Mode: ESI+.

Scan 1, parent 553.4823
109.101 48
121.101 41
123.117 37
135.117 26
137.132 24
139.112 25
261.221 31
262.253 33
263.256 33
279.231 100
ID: Small ions: 139.112 C9H15O+, 137.132 C10H17+, 135.117 C10H15+, 123.117 C9H15+, 109.101 C8H13+. Observed at 499 s.

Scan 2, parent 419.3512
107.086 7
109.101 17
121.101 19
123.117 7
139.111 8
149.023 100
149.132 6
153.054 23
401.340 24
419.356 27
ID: Small ions: 153.054 C8H9O3+, 149.132 C11H17+, 123.117 C9H15+, 109.101 C8H13+, 107.086 C8H11+. Observed at 500 s.

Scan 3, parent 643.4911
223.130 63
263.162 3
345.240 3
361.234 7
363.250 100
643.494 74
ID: Unknown. Observed at 498 s.

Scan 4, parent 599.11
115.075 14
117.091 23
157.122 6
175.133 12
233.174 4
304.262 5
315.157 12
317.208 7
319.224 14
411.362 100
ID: Small ions: 157.122 C9H17O2+, 117.091 C6H13O2+, 115.075 C6H11O2+. Observed at 500 s.

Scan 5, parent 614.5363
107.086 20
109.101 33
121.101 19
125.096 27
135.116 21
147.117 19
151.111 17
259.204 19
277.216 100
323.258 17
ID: Small ions: 147.117 C11H15+, 135.116 C10H15+, 125.096 C8H13O+, 109.101 C8H13+, 107.086 C8H11+. Observed at 499 s.

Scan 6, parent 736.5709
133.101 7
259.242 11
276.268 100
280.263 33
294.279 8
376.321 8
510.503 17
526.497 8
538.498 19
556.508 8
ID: Small ions: 133.101 C10H13+. Observed at 494 s.

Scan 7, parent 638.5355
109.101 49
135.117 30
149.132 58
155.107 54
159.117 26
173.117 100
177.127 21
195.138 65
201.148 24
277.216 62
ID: Small ions: 173.117 C9H17O3+, 159.117 C12H15+, 155.107 C9H15O2+, 149.132 C11H17+, 135.117 C10H15+, 109.101 C8H13+. Observed at 496 s.

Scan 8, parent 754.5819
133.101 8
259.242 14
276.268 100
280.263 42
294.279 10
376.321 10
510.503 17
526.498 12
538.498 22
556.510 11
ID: Small ions: 133.101 C10H13+. Observed at 493 s.

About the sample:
The study covers: Homo sapiens, Felis catus
Acquired on: qExactive
Method: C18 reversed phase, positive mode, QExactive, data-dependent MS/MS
Extract: 70% methanol swab extract
Dataset: Fermentation Festival Samples GNPS
Tags: Fermentation
Repository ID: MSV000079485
